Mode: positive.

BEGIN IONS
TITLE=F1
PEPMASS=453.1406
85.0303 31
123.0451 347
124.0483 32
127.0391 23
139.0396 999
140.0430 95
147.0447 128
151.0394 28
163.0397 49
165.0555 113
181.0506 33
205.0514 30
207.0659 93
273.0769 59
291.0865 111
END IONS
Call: Tentatively Catechin 7-O-glucopyranoside, OCC1OC(Oc2cc(O)c3c(c2)OC(c2ccc(O)c(O)c2)C(O)C3)C(O)C(O)C1O or a related isomer (C21H24O11, [M+H]+). Likely class: Flavonoids. RT 82 s.
Peaks: 123.0451 C7H7O2+; 139.0396 C7H7O3+; 147.0447 C9H7O2+; 163.0397 C9H7O3+; 165.0555 C9H9O3+; 207.0659 C11H11O4+; 273.0769 C15H13O5+; 291.0865 C15H15O6+
Chance of each structure for C21H24O11 [M+H]+: 50% Catechin 7-O-glucopyranoside, OCC1OC(Oc2cc(O)c3c(c2)OC(c2ccc(O)c(O)c2)C(O)C3)C(O)C(O)C1O; 17% Catechin-5-O-glucoside, OCC1OC(Oc2cc(O)cc3c2CC(O)C(c2ccc(O)c(O)c2)O3)C(O)C(O)C1O; 7% Catechin 4'-O-glucopyranoside, OCC1OC(Oc2ccc(C3Oc4cc(O)cc(O)c4CC3O)cc2O)C(O)C(O)C1O; 5% Catechin 3'-glucoside, OCC1OC(Oc2cc(C3Oc4cc(O)cc(O)c4CC3O)ccc2O)C(O)C(O)C1O; 21% not listed

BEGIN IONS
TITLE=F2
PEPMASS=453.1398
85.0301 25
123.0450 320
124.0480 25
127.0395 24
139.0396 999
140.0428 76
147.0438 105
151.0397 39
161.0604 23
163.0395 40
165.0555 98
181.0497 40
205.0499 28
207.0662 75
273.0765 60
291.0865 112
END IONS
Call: Tentatively Catechin 7-O-glucopyranoside, OCC1OC(Oc2cc(O)c3c(c2)OC(c2ccc(O)c(O)c2)C(O)C3)C(O)C(O)C1O or a related isomer (C21H24O11, [M+H]+). Likely class: Flavonoids. RT 89 s.
Peaks: 123.0450 C7H7O2+; 139.0396 C7H7O3+; 147.0438 C9H7O2+; 165.0555 C9H9O3+; 181.0497 C9H9O4+; 207.0662 C11H11O4+; 273.0765 C15H13O5+; 291.0865 C15H15O6+
Chance of each structure for C21H24O11 [M+H]+: 50% Catechin 7-O-glucopyranoside, OCC1OC(Oc2cc(O)c3c(c2)OC(c2ccc(O)c(O)c2)C(O)C3)C(O)C(O)C1O; 17% Catechin-5-O-glucoside, OCC1OC(Oc2cc(O)cc3c2CC(O)C(c2ccc(O)c(O)c2)O3)C(O)C(O)C1O; 7% Catechin 4'-O-glucopyranoside, OCC1OC(Oc2ccc(C3Oc4cc(O)cc(O)c4CC3O)cc2O)C(O)C(O)C1O; 5% Catechin 3'-glucoside, OCC1OC(Oc2cc(C3Oc4cc(O)cc(O)c4CC3O)ccc2O)C(O)C(O)C1O; 21% not listed

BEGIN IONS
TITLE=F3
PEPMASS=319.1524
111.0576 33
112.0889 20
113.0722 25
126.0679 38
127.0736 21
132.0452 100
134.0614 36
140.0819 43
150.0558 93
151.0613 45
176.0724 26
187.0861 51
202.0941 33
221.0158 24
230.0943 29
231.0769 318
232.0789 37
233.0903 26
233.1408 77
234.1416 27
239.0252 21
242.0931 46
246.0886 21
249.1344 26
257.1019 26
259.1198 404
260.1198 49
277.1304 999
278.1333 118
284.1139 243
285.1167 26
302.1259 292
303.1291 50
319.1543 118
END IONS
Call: Tentative composition C14H19N6O3+. RT 128 s.
Peaks: 132.0452 C8H6NO+; 140.0819 C6H10N3O+; 150.0558 C8H8NO2+; 231.0769 C12H11N2O3+ (C2H8N4 lost); 233.1408 C12H17N4O+ (C2H2N2O2 lost); 242.0931 C13H12N3O2+ (CH7N3O lost); 259.1198 C13H15N4O2+ (CH4N2O lost); 277.1304 C13H17N4O3+ (CH2N2 lost); 302.1259 C14H16N5O3+ (NH3 lost); 319.1543 precursor

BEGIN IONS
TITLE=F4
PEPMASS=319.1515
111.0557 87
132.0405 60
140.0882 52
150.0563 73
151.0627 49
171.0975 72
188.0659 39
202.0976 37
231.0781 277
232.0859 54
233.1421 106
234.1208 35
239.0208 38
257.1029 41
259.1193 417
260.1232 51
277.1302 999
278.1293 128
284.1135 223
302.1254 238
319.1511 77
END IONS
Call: Tentative composition C14H19N6O3+. RT 121 s.
Peaks: 111.0557 C5H7N2O+; 132.0405 C3H6N3O3+; 150.0563 C8H8NO2+; 151.0627 C6H7N4O+; 231.0781 C12H11N2O3+ (C2H8N4 lost); 259.1193 C13H15N4O2+ (CH4N2O lost); 277.1302 C13H17N4O3+ (CH2N2 lost); 302.1254 C14H16N5O3+ (NH3 lost); 319.1511 precursor

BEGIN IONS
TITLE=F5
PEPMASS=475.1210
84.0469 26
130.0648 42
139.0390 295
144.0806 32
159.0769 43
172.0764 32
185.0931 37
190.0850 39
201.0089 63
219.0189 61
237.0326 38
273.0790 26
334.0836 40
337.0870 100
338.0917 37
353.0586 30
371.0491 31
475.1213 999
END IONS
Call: The ion is C21H24NaO11+. Another ion of the same compound would help confirm this. RT 79 s.

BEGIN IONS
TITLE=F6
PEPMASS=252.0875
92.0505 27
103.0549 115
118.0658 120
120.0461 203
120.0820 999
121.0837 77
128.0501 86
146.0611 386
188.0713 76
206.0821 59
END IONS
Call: [M+H]+ of C12H13NO5; best candidate, uncertain: n-carboxyacetyl-d-phenylalanine, O=C(O)CC(=O)NC(Cc1ccccc1)C(=O)O. RT 194 s.
Peaks: 103.0549 C8H7+; 118.0658 C8H8N+; 120.0820 C8H10N+; 128.0501 C9H6N+; 146.0611 C9H8NO+; 188.0713 C11H10NO2+ (CH2O2 + H2O lost); 206.0821 C11H12NO3+ (CH2O2 lost)
Chance of each structure for C12H13NO5 [M+H]+: 51% n-carboxyacetyl-d-phenylalanine, O=C(O)CC(=O)NC(Cc1ccccc1)C(=O)O; 49% not listed

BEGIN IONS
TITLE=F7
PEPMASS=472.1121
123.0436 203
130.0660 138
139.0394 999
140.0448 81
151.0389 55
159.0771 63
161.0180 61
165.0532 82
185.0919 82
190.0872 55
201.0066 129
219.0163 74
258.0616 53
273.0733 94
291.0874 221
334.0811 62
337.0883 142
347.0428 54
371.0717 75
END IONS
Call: Low-mass fragments fit 159.0771 C6H11N2O3+, 130.0660 C9H8N+. RT 85 s.

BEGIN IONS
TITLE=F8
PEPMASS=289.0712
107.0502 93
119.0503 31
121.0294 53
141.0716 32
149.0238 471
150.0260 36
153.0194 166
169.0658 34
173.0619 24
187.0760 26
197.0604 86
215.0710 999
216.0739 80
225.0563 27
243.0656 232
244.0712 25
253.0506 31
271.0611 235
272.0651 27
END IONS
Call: [M+H]+ of C15H12O6; probably Dihydrokaempferol, O=C1c2c(O)cc(O)cc2OC(c2ccc(O)cc2)C1O or a near isomer. RT 190 s.
Peaks: 107.0502 C7H7O+; 121.0294 C7H5O2+; 149.0238 C8H5O3+; 153.0194 C7H5O4+; 197.0604 C13H9O2+ (C2H4O4 lost); 215.0710 C13H11O3+ (C2H2O3 lost); 243.0656 C14H11O4+ (CH2O2 lost); 271.0611 C15H11O5+ (H2O lost)

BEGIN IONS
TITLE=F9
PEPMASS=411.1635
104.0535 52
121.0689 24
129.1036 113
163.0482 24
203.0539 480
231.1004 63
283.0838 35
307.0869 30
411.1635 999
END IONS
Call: Mass differences fit C6H12O6 to 231.1004. Low-mass fragments fit 129.1036 C6H13N2O+. RT 172 s.

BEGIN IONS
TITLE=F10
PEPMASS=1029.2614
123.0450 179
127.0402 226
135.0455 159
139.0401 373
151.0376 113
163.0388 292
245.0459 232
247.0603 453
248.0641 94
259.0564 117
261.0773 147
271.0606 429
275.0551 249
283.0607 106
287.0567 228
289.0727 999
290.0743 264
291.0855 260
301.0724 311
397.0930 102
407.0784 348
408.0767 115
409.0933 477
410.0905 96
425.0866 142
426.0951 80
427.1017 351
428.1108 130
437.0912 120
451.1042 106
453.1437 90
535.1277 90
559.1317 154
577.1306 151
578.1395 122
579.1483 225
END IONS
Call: Low-mass fragments fit 139.0401 C7H7O3+, 127.0402 C6H7O3+, 123.0450 C7H7O2+. RT 124 s.

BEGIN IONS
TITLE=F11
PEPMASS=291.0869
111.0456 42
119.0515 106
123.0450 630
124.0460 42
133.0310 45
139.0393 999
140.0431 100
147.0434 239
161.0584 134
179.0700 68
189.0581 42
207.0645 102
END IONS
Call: Tentative composition C15H15O6+. The call may need more than this one scan. RT 79 s.
Peaks: 123.0450 C7H7O2+; 139.0393 C7H7O3+
Chance of each structure for C15H14O6 [M+H]+: 33% epicatechin, Oc1cc(O)c2c(c1)OC(c1ccc(O)c(O)c1)C(O)C2; 67% not listed

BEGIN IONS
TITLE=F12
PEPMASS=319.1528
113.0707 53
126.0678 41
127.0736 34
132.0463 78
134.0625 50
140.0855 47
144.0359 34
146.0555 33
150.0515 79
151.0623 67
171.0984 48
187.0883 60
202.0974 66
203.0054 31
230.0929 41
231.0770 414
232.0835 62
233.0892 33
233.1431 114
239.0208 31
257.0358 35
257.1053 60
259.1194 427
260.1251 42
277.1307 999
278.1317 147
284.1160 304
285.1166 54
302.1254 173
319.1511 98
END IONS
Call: Tentative composition C14H19N6O3+. This scan alone may not settle the call. RT 121 s.
Peaks: 113.0707 C5H9N2O+; 151.0623 C6H7N4O+; 187.0883 C11H11N2O+; 202.0974 C11H12N3O+; 230.0929 C12H12N3O2+ (C2H7N3O lost); 231.0770 C12H11N2O3+ (C2H8N4 lost); 232.0835 C10H10N5O2+ (C4H9NO lost); 257.1053 C13H13N4O2+ (CH6N2O lost); 259.1194 C13H15N4O2+ (CH4N2O lost); 277.1307 C13H17N4O3+ (CH2N2 lost); 284.1160 C14H14N5O2+ (H2O + NH3 lost); 302.1254 C14H16N5O3+ (NH3 lost); 319.1511 precursor

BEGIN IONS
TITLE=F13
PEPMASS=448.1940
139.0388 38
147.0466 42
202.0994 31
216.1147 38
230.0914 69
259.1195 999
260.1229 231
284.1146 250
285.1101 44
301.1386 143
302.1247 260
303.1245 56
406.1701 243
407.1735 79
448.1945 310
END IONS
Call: [M+H]+ of C19H25N7O6; best candidate, uncertain: NC1=NC2NCC(CNc3ccc(C(=O)NC(CCC(=O)O)C(=O)O)cc3)NC2C(=O)N1. Likely class: Carboxylic acids and derivatives. RT 131 s.
Peaks: 301.1386 C11H19N5O5+•; 302.1247 C14H16N5O3+; 448.1945 precursor
Chance of each structure for C19H25N7O6 [M+H]+: 57% NC1=NC2NCC(CNc3ccc(C(=O)NC(CCC(=O)O)C(=O)O)cc3)NC2C(=O)N1; 43% not listed

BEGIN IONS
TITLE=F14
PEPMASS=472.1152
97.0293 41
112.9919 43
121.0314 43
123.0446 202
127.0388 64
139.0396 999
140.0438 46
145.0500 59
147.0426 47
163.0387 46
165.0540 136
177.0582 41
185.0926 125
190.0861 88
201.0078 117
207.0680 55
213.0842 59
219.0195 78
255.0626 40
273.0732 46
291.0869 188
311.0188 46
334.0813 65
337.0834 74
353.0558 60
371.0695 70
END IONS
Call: Low-mass fragments fit 139.0396 C7H7O3+, 123.0446 C7H7O2+. RT 86 s.

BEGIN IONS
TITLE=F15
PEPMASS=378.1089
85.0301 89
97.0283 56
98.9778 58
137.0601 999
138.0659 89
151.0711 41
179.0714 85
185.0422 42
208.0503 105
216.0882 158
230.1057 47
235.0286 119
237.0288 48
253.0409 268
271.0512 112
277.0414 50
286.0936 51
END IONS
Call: No confident match or formula. RT 158 s.

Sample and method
Source given for the study: food metagenome
Mass spectrometer: maXis
Material: food
Method: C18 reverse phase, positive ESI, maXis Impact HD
Extract: ethanol-water
Dataset: GFOP - Food - Plate1-26;28
Tags: Food, Global FoodOmics, GFOP, Beverage
Repository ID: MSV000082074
